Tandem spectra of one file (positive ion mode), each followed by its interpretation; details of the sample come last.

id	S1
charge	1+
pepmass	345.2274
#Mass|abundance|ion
211.170|100|C13H23O2+
311.222|74|
193.159|64|C13H21O+
293.211|56|
123.081|35|C8H11O+
127.112|34|C8H15O+
107.086|34|C8H11+
155.107|34|C9H15O2+
309.170|31|
99.044|30|C5H7O2+
275.200|30|
125.096|27|C8H13O+
95.086|24|C7H11+
268.134|23|
93.070|22|C7H9+
71.049|21|C4H7O+
137.096|20|C9H13O+
109.101|20|C8H13+
105.070|19|C8H9+
141.091|19|C8H13O2+
175.148|18|C13H19+
97.065|18|C6H9O+
85.065|18|C5H9O+
133.102|18|C10H13+
291.196|18|C18H27O3+
256.133|17|
59.050|17|C3H7O+
311.185|16|C17H27O5+
Call: Ion formula C18H33O6+; adduct and structure open. This scan alone may not settle the call. (p = 0.95). Retention time: 3.5 min.

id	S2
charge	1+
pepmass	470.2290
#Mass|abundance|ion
345.145|100|C18H21N2O5+
346.148|19|
429.262|17|
215.128|6|C11H19O4+
180.102|6|C10H14NO2+
430.265|5|
470.229|3|precursor
125.096|2|
166.050|2|
111.081|2|
Call: Ion formula probably C25H32N3O6+. Another ion of the same compound would help confirm this. (p = 0.57). Retention time: 3.5 min.

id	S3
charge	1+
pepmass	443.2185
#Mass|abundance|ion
168.102|100|C9H14NO2+
293.186|34|C16H25N2O3+
107.049|28|C7H7O+
108.081|15|C7H10N+
275.176|15|C16H23N2O2+
150.092|13|C9H12NO+
274.144|11|C16H20NO3+
169.105|9|
99.044|5|C5H7O2+
126.092|5|C7H12NO+
294.190|4|
151.039|4|C8H7O3+
166.087|4|C9H12NO2+
59.050|4|
183.102|3|
83.086|3|
125.096|3|
276.179|3|
153.091|3|
143.107|3|
95.049|3|
272.128|2|
93.070|2|
123.081|2|
133.101|2|
275.147|2|
180.102|2|
109.065|2|
Call: Ion formula probably C24H31N2O6+. (p = 0.63). Retention time: 3.6 min.

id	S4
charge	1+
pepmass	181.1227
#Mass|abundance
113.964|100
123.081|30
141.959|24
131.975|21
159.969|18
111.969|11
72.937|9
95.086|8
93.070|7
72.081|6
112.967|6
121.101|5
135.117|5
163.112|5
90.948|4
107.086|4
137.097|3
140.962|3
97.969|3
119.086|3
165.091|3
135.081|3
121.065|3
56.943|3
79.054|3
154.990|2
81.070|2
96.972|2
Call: Ion formula C11H17O2+; adduct and structure open. Another ion of the same compound would help confirm this. Some main peaks are unassigned, so the spectrum may be mixed. Retention time: 3.6 min.

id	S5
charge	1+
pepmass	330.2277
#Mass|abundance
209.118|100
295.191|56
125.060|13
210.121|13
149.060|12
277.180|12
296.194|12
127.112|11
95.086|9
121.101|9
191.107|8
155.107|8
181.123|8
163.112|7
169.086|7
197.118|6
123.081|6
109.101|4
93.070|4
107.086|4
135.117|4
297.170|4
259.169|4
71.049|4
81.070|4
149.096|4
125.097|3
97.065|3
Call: Ion C17H32NO5+, likely [M+NH4]+ of C17H28O5; structure open. Some main peaks are unassigned, so the spectrum may be mixed. Retention time: 3.6 min.

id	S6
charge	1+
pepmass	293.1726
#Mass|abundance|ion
293.173|100|precursor
168.102|34|
209.118|25|C12H17O3+
127.112|12|C8H15O+
108.081|11|
171.138|10|C10H19O2+
123.081|8|C8H11O+
107.086|8|C8H11+
150.092|7|
125.096|7|C8H13O+
155.107|7|C9H15O2+
125.060|6|C7H9O2+
95.086|6|C7H11+
121.101|6|C9H13+
71.049|6|C4H7O+
105.070|5|C8H9+
119.086|5|C9H11+
275.201|4|
133.101|4|C10H13+
135.117|4|C10H15+
163.112|4|C11H15O+
85.065|4|C5H9O+
93.070|4|C7H9+
69.034|4|C4H5O+
149.096|4|C10H13O+
191.107|4|C12H15O2+
147.117|3|C11H15+
151.112|3|C10H15O+
Call: Ion formula probably C15H26NaO4+. The call may need more than this one scan. (p = 0.73). Retention time: 3.6 min.

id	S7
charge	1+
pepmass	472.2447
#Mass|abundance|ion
287.139|100|C16H19N2O3+
472.245|99|precursor
347.161|84|C18H23N2O5+
180.102|38|C10H14NO2+
126.092|31|C7H12NO+
329.150|31|C18H21N2O4+
83.086|27|C6H11+
269.129|25|C16H17N2O2+
412.224|23|C23H30N3O4+
330.134|22|C18H20NO5+
348.163|20|
55.055|17|C4H7+
288.143|17|
302.139|16|C17H20NO4+
135.081|16|C9H11O+
346.150|12|
149.096|12|C10H13O+
166.086|11|C9H12NO2+
107.086|10|C8H11+
273.221|10|C19H29O+
147.081|10|C10H11O+
125.096|8|C8H13O+
123.081|8|C8H11O+
345.145|8|C18H21N2O5+
311.139|8|C18H19N2O3+
162.092|7|C10H12NO+
95.086|7|C7H11+
91.891|7|
Call: Ion formula probably C25H34N3O6+. (p = 0.59). Retention time: 3.6 min.

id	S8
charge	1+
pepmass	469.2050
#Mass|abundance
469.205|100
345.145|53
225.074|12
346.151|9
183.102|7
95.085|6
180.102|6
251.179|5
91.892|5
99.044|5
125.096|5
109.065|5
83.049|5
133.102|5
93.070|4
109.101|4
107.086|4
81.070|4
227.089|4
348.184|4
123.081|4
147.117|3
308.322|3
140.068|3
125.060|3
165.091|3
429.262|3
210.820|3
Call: Ion formula C21H34NaO10+; adduct and structure open. Another ion of the same compound would help confirm this. Retention time: 3.6 min.

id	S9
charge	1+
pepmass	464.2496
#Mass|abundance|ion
227.128|100|C12H19O4+
139.076|81|C8H11O2+
245.139|56|C12H21O5+
167.071|49|C9H11O3+
125.096|29|C8H13O+
241.107|28|C12H17O5+
429.213|27|C21H33O9+
189.113|24|C9H17O4+
97.101|19|C7H13+
411.201|16|C21H31O8+
171.102|13|C9H15O3+
111.081|12|C7H11O+
228.131|11|
121.065|10|C8H9O+
259.118|10|C12H19O6+
93.070|10|C7H9+
95.086|7|C7H11+
246.142|7|
107.086|6|C8H11+
83.086|6|C6H11+
123.081|6|C8H11O+
412.206|6|
185.081|5|C9H13O4+
251.126|5|
140.079|5|
97.065|5|C6H9O+
431.228|5|
99.044|5|C5H7O2+
Call: Ion formula probably C21H38NO10+. Retention time: 3.6 min.

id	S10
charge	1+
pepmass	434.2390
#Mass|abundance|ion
180.102|100|C10H14NO2+
415.341|28|
266.102|26|
213.112|25|C11H17O4+
166.086|24|C9H12NO2+
164.071|20|C9H10NO2+
123.081|19|C8H11O+
130.065|18|C9H8N+
294.097|14|
125.096|14|C8H13O+
231.123|14|C11H19O5+
243.123|14|C12H19O5+
182.081|13|C9H12NO3+
81.070|11|C6H9+
399.203|11|C20H31O8+
141.091|11|C8H13O2+
99.044|10|C5H7O2+
149.096|9|C10H13O+
267.105|9|
111.081|8|C7H11O+
83.086|8|C6H11+
91.892|8|
157.086|8|C8H13O3+
95.086|8|C7H11+
165.091|8|C10H13O2+
109.065|7|C7H9O+
139.076|7|C8H11O2+
97.065|7|C6H9O+
Call: Ion formula probably C20H36NO9+. This scan alone may not settle the call. (p = 0.82). Retention time: 3.6 min.

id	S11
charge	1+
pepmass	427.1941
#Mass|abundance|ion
427.194|100|precursor
136.076|21|
183.063|14|C7H12NaO4+
267.120|13|C12H20NaO5+
99.044|10|C5H7O2+
273.221|9|
211.094|8|C9H16NaO4+
81.070|8|C6H9+
239.089|7|C10H16NaO5+
410.305|7|
125.096|7|C8H13O+
161.133|6|C12H17+
107.086|6|C8H11+
301.191|6|
145.101|6|C11H13+
59.050|6|C3H7O+
255.211|6|
121.101|6|C9H13+
127.076|6|C7H11O2+
355.262|6|
138.092|5|
189.112|5|C9H17O4+
133.101|5|C10H13+
356.267|5|
109.101|5|C8H13+
119.085|5|C9H11+
83.086|5|C6H11+
245.139|5|C12H21O5+
Call: Ion formula probably C19H32NaO9+. This scan alone may not settle the call. (p = 0.70). Retention time: 3.6 min.

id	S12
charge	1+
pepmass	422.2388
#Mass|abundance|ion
227.128|100|C12H19O4+
245.139|89|C12H21O5+
217.107|86|C10H17O5+
213.112|80|C11H17O4+
387.201|58|C19H31O8+
143.071|57|C7H11O3+
83.086|43|C6H11+
125.096|39|C8H13O+
231.123|38|C11H19O5+
175.097|38|C8H15O4+
189.112|35|C9H17O4+
111.081|30|C7H11O+
199.097|26|C10H15O4+
157.086|23|C8H13O3+
97.101|20|C7H13+
125.060|19|C7H9O2+
69.070|19|C5H9+
171.102|15|C9H15O3+
388.206|13|
97.065|13|C6H9O+
214.115|13|
161.081|12|C7H13O4+
228.131|12|
218.111|11|
246.142|11|
55.055|10|C4H7+
139.076|10|C8H11O2+
369.190|9|C19H29O7+
Call: Ion formula probably C19H36NO9+. Retention time: 3.6 min.

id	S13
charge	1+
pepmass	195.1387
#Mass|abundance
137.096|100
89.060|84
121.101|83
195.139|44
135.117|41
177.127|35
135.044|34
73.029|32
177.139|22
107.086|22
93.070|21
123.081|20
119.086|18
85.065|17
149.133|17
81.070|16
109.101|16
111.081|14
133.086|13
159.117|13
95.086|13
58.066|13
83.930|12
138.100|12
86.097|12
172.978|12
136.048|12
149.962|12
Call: Mass differences fit H2O to 177.127, 2 H2O to 159.117, CH2O2 to 149.133, C2H4O2 to 135.117. Fragments with one fitting formula: 149.133 C11H17+, 137.096 C9H13O+, 135.117 C10H15+, 123.081 C8H11O+, 121.101 C9H13+, 119.086 C9H11+, 111.081 C7H11O+, 109.101 C8H13+, 107.086 C8H11+, 95.086 C7H11+, 93.070 C7H9+, 89.060 C4H9O2+, 86.097 C5H12N+, 85.065 C5H9O+, 81.070 C6H9+, 73.029 C3H5O2+, 58.066 C3H8N+. Retention time: 3.6 min.

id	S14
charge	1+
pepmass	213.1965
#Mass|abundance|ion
73.040|100|C2H5N2O+
213.197|81|precursor
137.096|29|
195.139|22|
83.086|20|C6H11+
121.101|19|C9H13+
97.101|16|C7H13+
149.133|13|C11H17+
95.086|13|C7H11+
61.040|12|
111.081|11|C7H11O+
135.117|10|C10H15+
177.127|10|
107.086|9|C8H11+
55.055|9|C4H7+
109.101|9|C8H13+
119.086|8|
93.070|8|C7H9+
170.190|8|C11H24N+
69.070|7|C5H9+
81.070|7|C6H9+
57.070|6|C4H9+
123.081|6|
88.076|5|C4H10NO+
91.892|5|
139.003|5|
67.055|5|C5H7+
85.065|5|C5H9O+
Call: Ion C12H25N2O+, likely [M+H]+ of C12H24N2O; structure open. (p = 0.84). Retention time: 3.7 min.

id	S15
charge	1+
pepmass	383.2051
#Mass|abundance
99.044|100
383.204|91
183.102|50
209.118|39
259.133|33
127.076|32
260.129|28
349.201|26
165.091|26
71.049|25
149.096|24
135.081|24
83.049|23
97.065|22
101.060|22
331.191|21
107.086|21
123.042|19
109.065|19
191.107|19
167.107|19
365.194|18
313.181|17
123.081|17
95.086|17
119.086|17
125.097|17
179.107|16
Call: Mass differences fit H2O to 365.194. Fragments with one fitting formula: 165.091 C10H13O2+, 149.096 C10H13O+, 135.081 C9H11O+, 127.076 C7H11O2+, 125.097 C8H13O+, 123.081 C8H11O+, 119.086 C9H11+, 109.065 C7H9O+, 107.086 C8H11+, 101.060 C5H9O2+, 99.044 C5H7O2+, 97.065 C6H9O+, 95.086 C7H11+, 83.049 C5H7O+, 71.049 C4H7O+. Ranked ion formulas (unconfirmed): C18H32NaO7+ 0.14. Retention time: 3.7 min.

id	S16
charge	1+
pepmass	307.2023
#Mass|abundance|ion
182.118|100|C10H16NO2+
122.097|33|C8H12N+
247.181|17|C15H23N2O+
183.121|11|
164.107|10|C10H14NO+
307.202|9|precursor
126.092|8|C7H12NO+
98.060|7|C5H8NO+
83.086|5|C6H11+
83.049|5|C5H7O+
123.081|4|C8H11O+
126.128|4|
115.075|4|
99.044|4|
55.055|4|
86.097|3|
248.185|3|
119.086|3|
107.086|3|
123.100|3|
126.055|3|
85.065|3|
149.096|2|
129.091|2|
81.070|2|
163.112|2|
109.101|2|
165.091|2|
Call: Ion formula probably C17H27N2O3+. (p = 0.51). Retention time: 3.7 min.

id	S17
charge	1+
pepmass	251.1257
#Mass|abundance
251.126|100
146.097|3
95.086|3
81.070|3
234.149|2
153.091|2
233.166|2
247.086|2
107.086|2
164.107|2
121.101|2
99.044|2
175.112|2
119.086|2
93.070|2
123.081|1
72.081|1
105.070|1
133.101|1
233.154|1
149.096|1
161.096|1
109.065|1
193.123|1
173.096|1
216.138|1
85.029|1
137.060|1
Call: Fragments with one fitting formula: 153.091 C9H13O2+, 146.097 C10H12N+, 123.081 C8H11O+, 121.101 C9H13+, 109.065 C7H9O+, 107.086 C8H11+, 99.044 C5H7O2+, 95.086 C7H11+, 93.070 C7H9+, 85.029 C4H5O2+, 81.070 C6H9+, 72.081 C4H10N+. Retention time: 3.7 min.

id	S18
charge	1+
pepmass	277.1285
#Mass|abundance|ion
157.050|100|C7H9O4+
99.044|72|C5H7O2+
133.050|16|C5H9O4+
125.096|9|C8H13O+
158.053|8|
129.018|7|C5H5O4+
71.050|7|C4H7O+
241.143|7|
143.107|6|C8H15O2+
171.138|6|C10H19O2+
100.048|5|
105.018|5|C3H5O4+
95.086|4|C7H11+
203.092|4|
107.086|4|
97.101|4|
97.065|3|
91.891|3|
242.147|3|
115.039|3|
109.065|3|
81.070|3|
123.081|3|
109.101|2|
139.003|2|
119.086|2|
121.102|2|
159.117|2|
Call: [M+H]+ of C12H20O7; probably Triethyl citrate, CCOC(=O)CC(O)(CC(=O)OCC)C(=O)OCC or a near isomer. (p = 0.73). Retention time: 3.7 min.
Ranked candidates for C12H20O7 [M+H]+: Triethyl citrate, CCOC(=O)CC(O)(CC(=O)OCC)C(=O)OCC 0.36 | something else 0.64

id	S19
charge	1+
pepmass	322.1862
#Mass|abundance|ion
115.076|100|C6H11O2+
305.174|70|
99.044|68|C5H7O2+
95.086|63|C7H11+
133.102|60|C10H13+
101.060|59|C5H9O2+
109.101|56|C8H13+
168.102|56|C9H14NO2+
167.070|55|C9H11O3+
107.086|54|C8H11+
134.097|53|
149.096|49|C10H13O+
180.103|46|
173.081|46|C8H13O4+
123.081|45|C8H11O+
137.097|45|C9H13O+
125.097|44|C8H13O+
199.170|44|C12H23O2+
121.102|42|C9H13+
81.070|42|C6H9+
135.081|40|C9H11O+
93.070|39|C7H9+
164.071|39|C9H10NO2+
123.117|38|C9H15+
131.086|37|C10H11+
109.065|37|C7H9O+
148.113|35|
322.185|35|precursor
Call: Ion formula probably C14H28NO7+. The call may need more than this one scan. (p = 0.61). Retention time: 3.7 min.

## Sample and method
Species: Homo sapiens
Acquired on: Q Exactive
Study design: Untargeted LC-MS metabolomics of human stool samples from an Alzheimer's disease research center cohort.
Material: stool
Data set: U19 Stanford ADRC Samples
